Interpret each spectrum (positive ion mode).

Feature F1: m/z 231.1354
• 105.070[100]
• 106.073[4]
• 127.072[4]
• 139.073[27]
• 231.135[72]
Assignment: Tentatively 2-N-[(2-methylphenyl)methyl]-1,3,5-triazine-2,4,6-triamine, Cc1ccccc1CNc1nc(N)nc(N)n1 (C11H14N6, [M+H]+). Estimated probability 0.51. RT = 2.7 min.
Structure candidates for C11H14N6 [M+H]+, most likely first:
- 2-N-[(2-methylphenyl)methyl]-1,3,5-triazine-2,4,6-triamine, Cc1ccccc1CNc1nc(N)nc(N)n1 (0.51)
- 2-N-[(4-methylphenyl)methyl]-1,3,5-triazine-2,4,6-triamine, Cc1ccc(CNc2nc(N)nc(N)n2)cc1 (0.04)
- other (0.45)

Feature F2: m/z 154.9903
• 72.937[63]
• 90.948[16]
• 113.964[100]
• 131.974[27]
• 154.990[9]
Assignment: Likely inorganic or metal-containing ion. Estimated probability 0.80. RT = 2.7 min

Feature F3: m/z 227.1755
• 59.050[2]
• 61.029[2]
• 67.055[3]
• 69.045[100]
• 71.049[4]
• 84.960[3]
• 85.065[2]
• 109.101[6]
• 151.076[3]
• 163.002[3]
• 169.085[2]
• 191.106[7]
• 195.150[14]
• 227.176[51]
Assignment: C12H23N2O2+; most likely C12H22N2O2 as [M+H]+. No structure assigned. Estimated probability 0.88. RT = 2.7 min.
Peak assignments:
- 69.045: C3H5N2+
- 109.101: C8H13+
- 195.150: C11H19N2O+ (loss of CH4O)
- 227.176: C12H23N2O2+ precursor

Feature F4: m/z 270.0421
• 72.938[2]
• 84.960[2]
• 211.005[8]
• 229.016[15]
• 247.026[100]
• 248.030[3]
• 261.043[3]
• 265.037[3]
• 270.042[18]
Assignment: Likely metal adduct ion. Estimated probability 0.51. RT = 2.7 min

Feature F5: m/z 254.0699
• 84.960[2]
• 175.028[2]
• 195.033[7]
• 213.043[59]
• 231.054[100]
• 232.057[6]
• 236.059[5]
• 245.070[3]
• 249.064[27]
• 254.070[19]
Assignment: Likely metal adduct ion. Estimated probability 0.73. RT = 2.7 min

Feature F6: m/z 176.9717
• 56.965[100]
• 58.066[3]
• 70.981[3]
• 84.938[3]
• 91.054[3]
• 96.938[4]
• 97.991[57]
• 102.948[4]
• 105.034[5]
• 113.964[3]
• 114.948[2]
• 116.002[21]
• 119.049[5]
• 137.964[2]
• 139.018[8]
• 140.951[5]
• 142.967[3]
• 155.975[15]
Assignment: Likely inorganic or metal-containing ion. Estimated probability 0.80. RT = 2.7 min

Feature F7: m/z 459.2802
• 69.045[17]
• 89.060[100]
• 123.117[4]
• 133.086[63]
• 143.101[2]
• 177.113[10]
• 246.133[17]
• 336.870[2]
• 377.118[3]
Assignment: Likely decaethylene glycol, OCCOCCOCCOCCOCCOCCOCCOCCOCCOCCO (C20H42O11, [M+H]+). Likely class: Organooxygen compounds. Estimated probability 0.88. RT = 2.8 min.
Peak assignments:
- 89.060: C4H9O2+ from *CCOCCO
- 123.117: C9H15+
- 133.086: C6H13O3+ from *CCOCCOCCO
- 177.113: C8H17O4+ from *CCOCCOCCOCCO
Structure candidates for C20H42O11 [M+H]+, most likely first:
- decaethylene glycol, OCCOCCOCCOCCOCCOCCOCCOCCOCCOCCO (0.88)
- other (0.12)

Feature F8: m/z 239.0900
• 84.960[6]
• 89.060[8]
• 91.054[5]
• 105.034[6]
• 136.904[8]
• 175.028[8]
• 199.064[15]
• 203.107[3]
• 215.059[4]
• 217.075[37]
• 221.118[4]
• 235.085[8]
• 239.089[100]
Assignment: Best ion formula, uncertain: C10H16NaO5+. This ion alone may not settle the call. RT = 2.8 min

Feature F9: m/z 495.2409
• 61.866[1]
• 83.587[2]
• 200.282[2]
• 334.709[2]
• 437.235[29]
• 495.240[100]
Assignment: Best ion formula, uncertain: C20H40NaO12+. A better scan would help confirm this. Estimated probability 0.70. RT = 2.8 min.
Peak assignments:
- 437.235: C18H38NaO10+ (loss of C2H2O2)
- 495.240: C20H40NaO12+ precursor

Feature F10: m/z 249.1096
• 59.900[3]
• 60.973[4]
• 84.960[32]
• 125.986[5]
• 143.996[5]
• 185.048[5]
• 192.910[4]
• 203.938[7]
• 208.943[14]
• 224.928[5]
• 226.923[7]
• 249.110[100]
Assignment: Best ion formula, uncertain: C12H18NaO4+. This ion alone may not settle the call. RT = 2.8 min

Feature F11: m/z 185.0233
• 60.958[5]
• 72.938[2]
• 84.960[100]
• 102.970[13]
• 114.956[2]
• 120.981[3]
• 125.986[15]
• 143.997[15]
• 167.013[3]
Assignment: Likely inorganic or metal-containing ion. Estimated probability 0.80. RT = 2.8 min

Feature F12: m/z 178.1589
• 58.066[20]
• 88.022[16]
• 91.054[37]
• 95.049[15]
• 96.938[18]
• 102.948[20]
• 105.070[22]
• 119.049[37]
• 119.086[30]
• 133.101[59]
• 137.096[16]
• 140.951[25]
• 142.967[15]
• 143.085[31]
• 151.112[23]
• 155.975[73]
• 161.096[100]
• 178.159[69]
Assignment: Best ion formula, uncertain: C12H20N+. Some main peaks are unassigned, so the spectrum may be mixed. RT = 2.8 min

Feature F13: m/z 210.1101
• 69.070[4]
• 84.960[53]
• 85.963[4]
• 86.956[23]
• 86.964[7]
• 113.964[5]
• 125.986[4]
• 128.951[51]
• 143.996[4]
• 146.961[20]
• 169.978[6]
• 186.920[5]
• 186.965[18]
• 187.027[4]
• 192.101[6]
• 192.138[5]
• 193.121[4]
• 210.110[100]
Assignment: Likely inorganic or metal-containing ion. Estimated probability 0.80. RT = 2.8 min

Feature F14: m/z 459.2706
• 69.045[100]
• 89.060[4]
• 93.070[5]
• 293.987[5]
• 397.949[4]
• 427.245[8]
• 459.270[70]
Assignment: Best ion formula, uncertain: C26H36N4NaO2+. This ion alone may not settle the call. Estimated probability 0.59. RT = 2.9 min.
Peak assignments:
- 69.045: C3H5N2+
- 93.070: C7H9+
- 427.245: C25H32N4NaO+ (loss of CH4O)
- 459.270: C26H36N4NaO2+ precursor

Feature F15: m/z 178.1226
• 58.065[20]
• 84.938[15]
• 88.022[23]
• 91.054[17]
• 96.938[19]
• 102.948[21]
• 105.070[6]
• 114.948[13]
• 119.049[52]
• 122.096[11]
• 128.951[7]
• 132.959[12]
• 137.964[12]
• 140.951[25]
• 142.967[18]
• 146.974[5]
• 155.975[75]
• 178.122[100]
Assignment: Composition C11H16NO+; not identified further. RT = 2.9 min

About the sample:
Mass spectrometer: Q Exactive
Study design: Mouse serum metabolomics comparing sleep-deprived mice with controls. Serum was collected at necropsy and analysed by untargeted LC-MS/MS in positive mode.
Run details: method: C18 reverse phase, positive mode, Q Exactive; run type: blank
Project: ONR Primary - plasma
